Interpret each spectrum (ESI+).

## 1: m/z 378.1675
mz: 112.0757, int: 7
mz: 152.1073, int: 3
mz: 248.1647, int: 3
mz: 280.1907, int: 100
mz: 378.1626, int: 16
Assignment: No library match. No confident formula. Mass differences fit H3PO4 to 280.1907. Small ions: 112.0757 C6H10NO+. Retention 203 s.

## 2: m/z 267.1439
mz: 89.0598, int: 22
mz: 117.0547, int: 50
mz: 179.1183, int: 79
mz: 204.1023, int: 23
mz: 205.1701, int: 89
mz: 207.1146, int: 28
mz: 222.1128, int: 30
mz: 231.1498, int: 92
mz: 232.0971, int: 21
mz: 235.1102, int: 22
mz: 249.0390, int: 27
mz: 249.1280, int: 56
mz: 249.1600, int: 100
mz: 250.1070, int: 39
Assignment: C11H23O7+; most likely C11H22O7 as [M+H]+. No structure assigned. Retention 204 s.

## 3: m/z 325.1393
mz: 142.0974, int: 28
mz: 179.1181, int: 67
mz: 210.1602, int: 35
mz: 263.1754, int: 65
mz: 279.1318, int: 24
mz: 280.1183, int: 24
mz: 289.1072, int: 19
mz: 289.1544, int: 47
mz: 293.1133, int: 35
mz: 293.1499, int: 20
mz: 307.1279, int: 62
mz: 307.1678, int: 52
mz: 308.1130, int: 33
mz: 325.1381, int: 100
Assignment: Best ion formula, uncertain: C15H21N2O6+. This scan alone may not settle the call. Retention 206 s.

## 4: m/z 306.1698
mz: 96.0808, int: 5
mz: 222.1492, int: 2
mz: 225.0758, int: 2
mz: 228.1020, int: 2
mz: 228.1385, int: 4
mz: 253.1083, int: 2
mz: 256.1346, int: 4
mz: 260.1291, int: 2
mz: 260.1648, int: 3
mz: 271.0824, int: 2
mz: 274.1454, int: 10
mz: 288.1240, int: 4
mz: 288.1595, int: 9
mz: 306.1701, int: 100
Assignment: C17H24NO4+; most likely C17H23NO4 as [M+H]+. No structure assigned. Estimated probability 0.86. Retention 206 s.
Assigned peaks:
- m/z 96.0808 C6H10N+
- m/z 222.1492 C13H20NO2+ (loss of C4H4O2)
- m/z 228.1020 C14H14NO2+ (loss of C3H10O2)
- m/z 228.1385 C15H18NO+ (loss of C2H6O3)
- m/z 260.1291 C15H18NO3+ (loss of C2H6O)
- m/z 260.1648 C16H22NO2+ (loss of CH2O2)
- m/z 288.1595 C17H22NO3+ (loss of H2O)
- m/z 306.1701 C17H24NO4+ precursor

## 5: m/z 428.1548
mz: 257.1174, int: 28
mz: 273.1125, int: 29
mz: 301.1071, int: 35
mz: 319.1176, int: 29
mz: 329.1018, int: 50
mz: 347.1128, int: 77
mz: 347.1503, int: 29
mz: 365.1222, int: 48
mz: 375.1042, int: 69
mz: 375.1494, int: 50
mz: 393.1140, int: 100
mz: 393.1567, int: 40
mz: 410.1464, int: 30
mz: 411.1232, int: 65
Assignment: The ion is C19H26NO10+. Estimated probability 0.99. Retention 206 s.
Assigned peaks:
- m/z 257.1174 C16H17O3+
- m/z 273.1125 C16H17O4+
- m/z 301.1071 C17H17O5+
- m/z 319.1176 C17H19O6+
- m/z 329.1018 C18H17O6+ (loss of CH9NO4)
- m/z 347.1128 C18H19O7+ (loss of CH7NO3)
- m/z 365.1222 C18H21O8+ (loss of CH5NO2)
- m/z 410.1464 C19H24NO9+ (loss of H2O)

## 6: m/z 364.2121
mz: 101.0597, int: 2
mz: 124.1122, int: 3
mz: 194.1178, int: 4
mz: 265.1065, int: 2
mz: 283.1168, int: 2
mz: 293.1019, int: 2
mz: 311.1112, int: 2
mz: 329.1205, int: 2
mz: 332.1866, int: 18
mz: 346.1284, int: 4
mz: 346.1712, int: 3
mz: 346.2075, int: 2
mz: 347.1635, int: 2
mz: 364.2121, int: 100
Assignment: Best ion formula, uncertain: C20H30NO5+. Estimated probability 0.73. Retention 207 s.
Assigned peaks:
- m/z 101.0597 C5H9O2+
- m/z 124.1122 C8H14N+
- m/z 194.1178 C11H16NO2+
- m/z 265.1065 C14H17O5+ (loss of C6H13N)
- m/z 332.1866 C19H26NO4+ (loss of CH4O)
- m/z 364.2121 C20H30NO5+ precursor

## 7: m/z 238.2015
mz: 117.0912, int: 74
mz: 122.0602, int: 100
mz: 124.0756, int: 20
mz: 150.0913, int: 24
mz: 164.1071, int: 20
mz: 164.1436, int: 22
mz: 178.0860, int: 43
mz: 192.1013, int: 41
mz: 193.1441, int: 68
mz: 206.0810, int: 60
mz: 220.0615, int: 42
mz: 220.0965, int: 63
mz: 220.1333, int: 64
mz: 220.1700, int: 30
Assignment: Best ion formula, uncertain: C11H28NO4+. This spectrum alone may not be enough to confirm it. Retention 208 s.

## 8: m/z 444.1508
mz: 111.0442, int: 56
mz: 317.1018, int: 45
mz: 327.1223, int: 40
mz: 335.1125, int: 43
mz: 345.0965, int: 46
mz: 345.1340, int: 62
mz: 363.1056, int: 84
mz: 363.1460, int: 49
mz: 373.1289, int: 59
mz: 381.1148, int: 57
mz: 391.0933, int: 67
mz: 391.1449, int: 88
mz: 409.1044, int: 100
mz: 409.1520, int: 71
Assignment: C19H26NO11+; most likely C19H22O11 as [M+NH4]+. No structure assigned. Estimated probability 0.93. Retention 208 s.
Assigned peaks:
- m/z 111.0442 C6H7O2+
- m/z 317.1018 C17H17O6+
- m/z 335.1125 C17H19O7+
- m/z 345.0965 C18H17O7+ (loss of CH9NO4)

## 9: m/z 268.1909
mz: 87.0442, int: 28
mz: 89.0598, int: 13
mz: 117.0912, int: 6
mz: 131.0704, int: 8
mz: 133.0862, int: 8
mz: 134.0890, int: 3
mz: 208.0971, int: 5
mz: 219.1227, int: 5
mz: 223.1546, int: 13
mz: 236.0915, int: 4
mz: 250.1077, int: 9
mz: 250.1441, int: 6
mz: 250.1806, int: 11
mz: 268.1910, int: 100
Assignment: C15H26NO3+; most likely C15H25NO3 as [M+H]+. No structure assigned. Estimated probability 0.78. Retention 211 s.
Assigned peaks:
- m/z 87.0442 C4H7O2+
- m/z 117.0912 C6H13O2+
- m/z 131.0704 C6H11O3+
- m/z 250.1806 C15H24NO2+ (loss of H2O)
- m/z 268.1910 C15H26NO3+ precursor

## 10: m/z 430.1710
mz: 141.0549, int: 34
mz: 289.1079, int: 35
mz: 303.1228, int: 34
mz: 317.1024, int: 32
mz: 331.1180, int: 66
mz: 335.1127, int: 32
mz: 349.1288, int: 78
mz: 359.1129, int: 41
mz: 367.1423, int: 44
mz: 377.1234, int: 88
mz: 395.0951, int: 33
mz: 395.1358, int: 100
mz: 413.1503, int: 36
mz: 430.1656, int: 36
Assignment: C19H28NO10+; most likely C19H24O10 as [M+NH4]+. No structure assigned. Estimated probability 0.95. Retention 212 s.
Assigned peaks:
- m/z 141.0549 C7H9O3+
- m/z 289.1079 C16H17O5+
- m/z 303.1228 C17H19O5+
- m/z 317.1024 C17H17O6+
- m/z 331.1180 C18H19O6+ (loss of CH9NO4)
- m/z 335.1127 C17H19O7+ (loss of C2H9NO3)
- m/z 349.1288 C18H21O7+ (loss of CH7NO3)
- m/z 359.1129 C19H19O7+ (loss of H9NO3)
- m/z 377.1234 C19H21O8+ (loss of 2 H2O + NH3)

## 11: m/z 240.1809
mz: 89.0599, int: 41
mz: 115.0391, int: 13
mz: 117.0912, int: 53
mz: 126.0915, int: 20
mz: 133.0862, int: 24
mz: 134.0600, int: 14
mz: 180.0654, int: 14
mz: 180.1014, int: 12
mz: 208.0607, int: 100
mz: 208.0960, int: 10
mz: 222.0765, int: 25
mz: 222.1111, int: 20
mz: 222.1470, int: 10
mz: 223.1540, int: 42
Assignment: The ion is C10H26NO5+. This ion alone may not settle the call. Retention 213 s.

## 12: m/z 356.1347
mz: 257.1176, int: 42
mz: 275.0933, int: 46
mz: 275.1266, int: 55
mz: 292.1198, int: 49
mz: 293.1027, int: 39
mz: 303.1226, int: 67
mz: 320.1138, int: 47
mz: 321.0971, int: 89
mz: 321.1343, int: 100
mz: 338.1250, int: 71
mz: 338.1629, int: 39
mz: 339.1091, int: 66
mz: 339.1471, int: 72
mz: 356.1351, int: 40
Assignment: Best ion formula, uncertain: C16H22NO8+. This scan alone may not settle the call. Estimated probability 0.76. Retention 215 s.
Assigned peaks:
- m/z 293.1027 C15H17O6+ (loss of CH5NO2)
- m/z 320.1138 C16H18NO6+ (loss of 2 H2O)
- m/z 321.0971 C16H17O7+ (loss of H2O + NH3)
- m/z 338.1250 C16H20NO7+ (loss of H2O)
- m/z 339.1091 C16H19O8+ (loss of NH3)
- m/z 356.1351 C16H22NO8+ precursor

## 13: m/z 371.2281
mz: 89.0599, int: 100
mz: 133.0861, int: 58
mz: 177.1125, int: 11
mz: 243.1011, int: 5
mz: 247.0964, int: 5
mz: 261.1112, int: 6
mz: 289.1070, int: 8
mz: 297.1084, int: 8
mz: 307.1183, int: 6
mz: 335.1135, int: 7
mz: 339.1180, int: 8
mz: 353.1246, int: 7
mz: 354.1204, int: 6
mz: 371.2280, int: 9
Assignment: [M+H]+ of C16H34O9; best candidate, uncertain: Octaethylene glycol, OCCOCCOCCOCCOCCOCCOCCOCCO. Estimated probability 0.63. Retention 216 s.
Assigned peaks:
- m/z 89.0599 C4H9O2+
- m/z 133.0861 C6H13O3+
- m/z 177.1125 C8H17O4+
- m/z 371.2280 C16H35O9+ precursor
Structure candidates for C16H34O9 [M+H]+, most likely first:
- Octaethylene glycol, OCCOCCOCCOCCOCCOCCOCCOCCO 0.63
- something else 0.37

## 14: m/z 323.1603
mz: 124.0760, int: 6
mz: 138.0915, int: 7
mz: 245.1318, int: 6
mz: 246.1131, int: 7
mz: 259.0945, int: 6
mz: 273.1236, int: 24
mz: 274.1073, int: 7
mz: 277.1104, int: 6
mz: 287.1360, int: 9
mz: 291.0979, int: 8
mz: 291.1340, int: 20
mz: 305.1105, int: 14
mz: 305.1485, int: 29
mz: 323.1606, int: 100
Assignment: The ion is C16H23N2O5+. Estimated probability 0.98. Retention 218 s.
Assigned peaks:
- m/z 124.0760 C7H10NO+
- m/z 138.0915 C8H12NO+
- m/z 246.1131 C14H16NO3+ (loss of C2H7NO2)
- m/z 273.1236 C15H17N2O3+ (loss of CH6O2)
- m/z 274.1073 C15H16NO4+ (loss of CH7NO)
- m/z 291.1340 C15H19N2O4+ (loss of CH4O)
- m/z 323.1606 C16H23N2O5+ precursor

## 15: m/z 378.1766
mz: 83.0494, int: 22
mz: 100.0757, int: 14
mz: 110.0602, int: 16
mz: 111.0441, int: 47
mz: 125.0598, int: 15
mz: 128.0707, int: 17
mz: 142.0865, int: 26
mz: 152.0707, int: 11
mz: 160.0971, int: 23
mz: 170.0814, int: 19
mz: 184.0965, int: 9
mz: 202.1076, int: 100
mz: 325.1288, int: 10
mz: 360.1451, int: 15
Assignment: Best ion formula, uncertain: C16H28NO9+. Estimated probability 0.75. Retention 220 s.
Assigned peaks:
- m/z 83.0494 C5H7O+
- m/z 100.0757 C5H10NO+
- m/z 110.0602 C6H8NO+
- m/z 111.0441 C6H7O2+
- m/z 125.0598 C7H9O2+
- m/z 128.0707 C6H10NO2+
- m/z 142.0865 C7H12NO2+
- m/z 152.0707 C8H10NO2+
- m/z 160.0971 C7H14NO3+
- m/z 170.0814 C8H12NO3+
- m/z 184.0965 C9H14NO3+
- m/z 202.1076 C9H16NO4+
- m/z 325.1288 C16H21O7+ (loss of 2 H2O + NH3)

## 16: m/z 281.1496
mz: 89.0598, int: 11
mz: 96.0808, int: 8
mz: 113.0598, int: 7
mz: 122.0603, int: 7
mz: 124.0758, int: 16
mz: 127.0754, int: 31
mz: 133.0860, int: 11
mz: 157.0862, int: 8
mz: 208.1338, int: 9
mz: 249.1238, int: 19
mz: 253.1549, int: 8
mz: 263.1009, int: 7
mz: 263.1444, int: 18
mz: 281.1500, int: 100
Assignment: Best ion formula, uncertain: C14H21N2O4+. This scan alone may not settle the call. Estimated probability 0.89. Retention 220 s.
Assigned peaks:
- m/z 96.0808 C6H10N+
- m/z 113.0598 C6H9O2+
- m/z 122.0603 C7H8NO+
- m/z 124.0758 C7H10NO+
- m/z 127.0754 C7H11O2+
- m/z 157.0862 C8H13O3+
- m/z 208.1338 C12H18NO2+ (loss of C2H3NO2)
- m/z 249.1238 C13H17N2O3+ (loss of CH4O)
- m/z 253.1549 C13H21N2O3+ (loss of CO)
- m/z 281.1500 C14H21N2O4+ precursor

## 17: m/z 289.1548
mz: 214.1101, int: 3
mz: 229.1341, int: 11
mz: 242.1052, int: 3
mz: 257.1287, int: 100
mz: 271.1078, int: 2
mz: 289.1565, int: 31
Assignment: [M+H]+ of C16H20N2O3; best candidate, uncertain: COC(=O)c1ccc(C)cc1C1=NC(C)(C(C)C)C(=O)N1. Estimated probability 0.62. Retention 220 s.
Assigned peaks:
- m/z 229.1341 C14H17N2O+ (loss of C2H4O2)
- m/z 257.1287 C15H17N2O2+ (loss of CH4O)
- m/z 289.1565 C16H21N2O3+ precursor
Structure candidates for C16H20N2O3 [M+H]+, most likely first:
- COC(=O)c1ccc(C)cc1C1=NC(C)(C(C)C)C(=O)N1 0.62
- Imazamethabenz methyl (meta), COC(=O)c1cc(C)ccc1C1=NC(C)(C(C)C)C(=O)N1 0.16
- Rollipyrrole, C=CC1=C(C)C(=O)NC1(C=C1NC(=O)C(CC)=C1C)OC 0.06
- CCC1=C(C)C(=O)NC1=Cc1[nH]c(C)c(C(=O)OC)c1C 0.04
- something else 0.12

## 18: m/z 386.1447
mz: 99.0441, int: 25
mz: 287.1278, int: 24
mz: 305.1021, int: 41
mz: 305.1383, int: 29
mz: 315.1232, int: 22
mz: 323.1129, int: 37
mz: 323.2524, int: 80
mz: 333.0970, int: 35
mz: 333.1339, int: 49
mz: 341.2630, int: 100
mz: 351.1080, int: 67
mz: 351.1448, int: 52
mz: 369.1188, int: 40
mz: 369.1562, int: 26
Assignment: The ion is C17H24NO9+. Estimated probability 0.95. Retention 221 s.
Assigned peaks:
- m/z 99.0441 C5H7O2+
- m/z 305.1021 C16H17O6+ (loss of CH7NO3)
- m/z 323.1129 C16H19O7+ (loss of CH5NO2)
- m/z 333.0970 C17H17O7+ (loss of 2 H2O + NH3)
- m/z 351.1080 C17H19O8+ (loss of H2O + NH3)
- m/z 369.1188 C17H21O9+ (loss of NH3)

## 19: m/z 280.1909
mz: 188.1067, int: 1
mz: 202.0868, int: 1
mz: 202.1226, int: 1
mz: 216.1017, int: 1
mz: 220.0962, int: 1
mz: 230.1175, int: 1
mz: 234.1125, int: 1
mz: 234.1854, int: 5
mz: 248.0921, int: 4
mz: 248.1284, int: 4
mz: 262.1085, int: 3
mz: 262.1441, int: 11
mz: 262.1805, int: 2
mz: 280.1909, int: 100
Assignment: Best ion formula, uncertain: C16H26NO3+. Retention 222 s.

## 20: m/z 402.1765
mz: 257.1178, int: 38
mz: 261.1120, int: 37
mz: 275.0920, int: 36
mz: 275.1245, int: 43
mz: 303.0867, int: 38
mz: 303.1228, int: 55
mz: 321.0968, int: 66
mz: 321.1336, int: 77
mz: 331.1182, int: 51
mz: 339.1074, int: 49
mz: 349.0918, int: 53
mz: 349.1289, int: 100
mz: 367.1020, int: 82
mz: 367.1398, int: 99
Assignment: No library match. No confident formula. Mass differences fit H2O + NH3 to 367.1398. Retention 222 s.

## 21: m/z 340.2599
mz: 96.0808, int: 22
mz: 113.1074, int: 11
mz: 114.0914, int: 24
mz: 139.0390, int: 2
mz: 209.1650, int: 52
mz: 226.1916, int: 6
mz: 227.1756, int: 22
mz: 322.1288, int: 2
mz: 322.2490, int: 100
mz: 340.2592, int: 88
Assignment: Likely O=C1CCCCCNC(=O)CCCCCNC(=O)CCCCCN1 (C18H33N3O3, [M+H]+). Estimated probability 0.75. Retention 223 s.
Assigned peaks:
- m/z 96.0808 C6H10N+
- m/z 113.1074 C6H13N2+
- m/z 114.0914 C6H12NO+
- m/z 209.1650 C12H21N2O+
- m/z 226.1916 C12H24N3O+
- m/z 227.1756 C12H23N2O2+
- m/z 322.2490 C18H32N3O2+ (loss of H2O)
- m/z 340.2592 C18H34N3O3+ precursor
Structure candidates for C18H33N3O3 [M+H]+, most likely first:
- O=C1CCCCCNC(=O)CCCCCNC(=O)CCCCCN1 0.75
- something else 0.25

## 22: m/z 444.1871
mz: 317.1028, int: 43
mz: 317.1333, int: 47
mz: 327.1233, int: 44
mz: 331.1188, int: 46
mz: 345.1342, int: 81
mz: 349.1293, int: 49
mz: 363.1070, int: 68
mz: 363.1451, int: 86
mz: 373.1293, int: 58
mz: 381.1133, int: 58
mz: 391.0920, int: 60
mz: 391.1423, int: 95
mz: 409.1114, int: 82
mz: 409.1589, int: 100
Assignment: The ion is C20H30NO10+. This scan alone may not settle the call. Estimated probability 0.96. Retention 225 s.
Assigned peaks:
- m/z 317.1028 C17H17O6+
- m/z 327.1233 C19H19O5+
- m/z 331.1188 C18H19O6+
- m/z 345.1342 C19H21O6+ (loss of CH9NO4)
- m/z 349.1293 C18H21O7+ (loss of C2H9NO3)
- m/z 363.1070 C18H19O8+ (loss of C2H11NO2)
- m/z 363.1451 C19H23O7+ (loss of CH7NO3)
- m/z 373.1293 C20H21O7+ (loss of H9NO3)

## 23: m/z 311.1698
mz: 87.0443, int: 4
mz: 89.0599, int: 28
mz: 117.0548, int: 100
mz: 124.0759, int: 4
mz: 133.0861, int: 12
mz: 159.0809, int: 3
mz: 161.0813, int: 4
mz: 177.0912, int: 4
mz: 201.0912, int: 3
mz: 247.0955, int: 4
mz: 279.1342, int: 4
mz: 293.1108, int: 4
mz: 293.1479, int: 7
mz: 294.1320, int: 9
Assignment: [M+H]+ of C13H26O8; a weak lead is COC(=O)COCCOCCOCCOCCOCCO or something close to it. Estimated probability 0.51. Retention 226 s.
Assigned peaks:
- m/z 89.0599 C4H9O2+
- m/z 117.0548 C5H9O3+
- m/z 133.0861 C6H13O3+
Structure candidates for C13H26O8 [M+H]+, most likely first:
- COC(=O)COCCOCCOCCOCCOCCO 0.21
- something else 0.79

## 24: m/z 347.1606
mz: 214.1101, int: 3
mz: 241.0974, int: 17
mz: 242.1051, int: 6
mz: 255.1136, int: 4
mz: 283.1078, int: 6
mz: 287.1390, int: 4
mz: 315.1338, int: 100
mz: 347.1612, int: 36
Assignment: [M+H]+ of C18H22N2O5; a weak lead is COc1cc(-c2nc3c(n2O)C(=O)CC(C)(C)C3)cc(OC)c1OC or something close to it. Estimated probability 0.52. Retention 226 s.
Assigned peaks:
- m/z 241.0974 C14H13N2O2+
- m/z 255.1136 C15H15N2O2+ (loss of C3H8O3)
- m/z 283.1078 C16H15N2O3+ (loss of C2H8O2)
- m/z 287.1390 C16H19N2O3+ (loss of C2H4O2)
- m/z 315.1338 C17H19N2O4+ (loss of CH4O)
- m/z 347.1612 C18H23N2O5+ precursor

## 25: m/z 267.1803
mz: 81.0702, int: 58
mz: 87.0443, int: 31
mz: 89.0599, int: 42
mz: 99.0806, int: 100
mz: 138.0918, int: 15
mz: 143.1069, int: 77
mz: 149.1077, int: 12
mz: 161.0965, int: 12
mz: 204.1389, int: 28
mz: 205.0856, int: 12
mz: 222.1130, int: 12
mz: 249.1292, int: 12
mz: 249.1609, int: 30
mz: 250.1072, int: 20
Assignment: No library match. Formula candidates: C12H27O6+ 0.39. Small ions: 149.1077 C9H13N2+, 138.0918 C8H12NO+, 89.0599 C4H9O2+. Possible markers: 89.0599 (polyethylene glycol unit). Retention 226 s.

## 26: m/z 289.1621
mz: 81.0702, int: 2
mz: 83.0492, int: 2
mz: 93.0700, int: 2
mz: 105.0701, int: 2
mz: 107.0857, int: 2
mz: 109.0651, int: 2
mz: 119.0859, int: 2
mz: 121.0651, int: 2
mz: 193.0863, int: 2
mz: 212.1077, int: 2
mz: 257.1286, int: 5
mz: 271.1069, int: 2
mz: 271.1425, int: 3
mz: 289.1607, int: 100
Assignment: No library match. No confident formula. Small ions: 121.0651 C8H9O+, 119.0859 C9H11+, 109.0651 C7H9O+, 107.0857 C8H11+, 105.0701 C8H9+, 93.0700 C7H9+, 83.0492 C5H7O+, 81.0702 C6H9+. Retention 227 s.

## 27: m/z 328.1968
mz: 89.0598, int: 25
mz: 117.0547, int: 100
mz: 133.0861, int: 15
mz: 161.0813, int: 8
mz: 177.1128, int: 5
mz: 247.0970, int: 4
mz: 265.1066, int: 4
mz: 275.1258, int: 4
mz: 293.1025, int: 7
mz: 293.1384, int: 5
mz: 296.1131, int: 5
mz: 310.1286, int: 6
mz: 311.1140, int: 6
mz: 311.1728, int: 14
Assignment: [M+NH4]+ of C13H26O8; a weak lead is COC(=O)COCCOCCOCCOCCOCCO or something close to it. Estimated probability 0.52. Retention 227 s.
Assigned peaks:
- m/z 89.0598 C4H9O2+
- m/z 117.0547 C5H9O3+
- m/z 133.0861 C6H13O3+
- m/z 161.0813 C7H13O4+
- m/z 177.1128 C8H17O4+
Structure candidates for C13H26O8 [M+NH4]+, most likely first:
- COC(=O)COCCOCCOCCOCCOCCO 0.24
- something else 0.76

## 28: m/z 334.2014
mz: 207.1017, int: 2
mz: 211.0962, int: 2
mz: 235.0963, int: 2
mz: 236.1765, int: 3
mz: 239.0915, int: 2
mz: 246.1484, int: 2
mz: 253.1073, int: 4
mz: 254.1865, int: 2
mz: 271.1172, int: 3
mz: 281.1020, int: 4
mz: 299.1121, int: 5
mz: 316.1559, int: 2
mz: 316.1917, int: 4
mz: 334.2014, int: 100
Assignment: C19H28NO4+; most likely C19H27NO4 as [M+H]+. No structure assigned. Estimated probability 0.72. Retention 229 s.
Assigned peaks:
- m/z 207.1017 C12H15O3+
- m/z 211.0962 C11H15O4+
- m/z 235.0963 C13H15O4+ (loss of C6H13N)
- m/z 236.1765 C15H24O2+•
- m/z 246.1484 C15H20NO2+ (loss of C4H8O2)
- m/z 316.1917 C19H26NO3+ (loss of H2O)
- m/z 334.2014 C19H28NO4+ precursor

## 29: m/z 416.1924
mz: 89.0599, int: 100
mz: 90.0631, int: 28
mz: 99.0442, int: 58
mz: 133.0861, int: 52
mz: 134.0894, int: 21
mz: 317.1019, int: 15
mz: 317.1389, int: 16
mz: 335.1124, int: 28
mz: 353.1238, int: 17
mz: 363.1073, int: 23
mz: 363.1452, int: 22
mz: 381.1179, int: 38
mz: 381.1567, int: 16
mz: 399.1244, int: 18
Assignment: C19H30NO9+; most likely C19H26O9 as [M+NH4]+. No structure assigned. This scan alone may not settle the call. Estimated probability 0.87. Retention 231 s.
Assigned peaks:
- m/z 89.0599 C4H9O2+
- m/z 99.0442 C5H7O2+
- m/z 133.0861 C6H13O3+
- m/z 317.1019 C17H17O6+ (loss of C2H13NO3)
- m/z 317.1389 C18H21O5+ (loss of CH9NO4)
- m/z 335.1124 C17H19O7+ (loss of C2H11NO2)
- m/z 353.1238 C17H21O8+ (loss of C2H9NO)
- m/z 363.1452 C19H23O7+ (loss of 2 H2O + NH3)

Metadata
Species named by the depositors: Coral reef
Sample: setting: coral reef, Mo'orea (mesocosm incubation); material: seawater exudate (dissolved organic matter)
Project: IIN - Coral Reef Metabolites Moorea
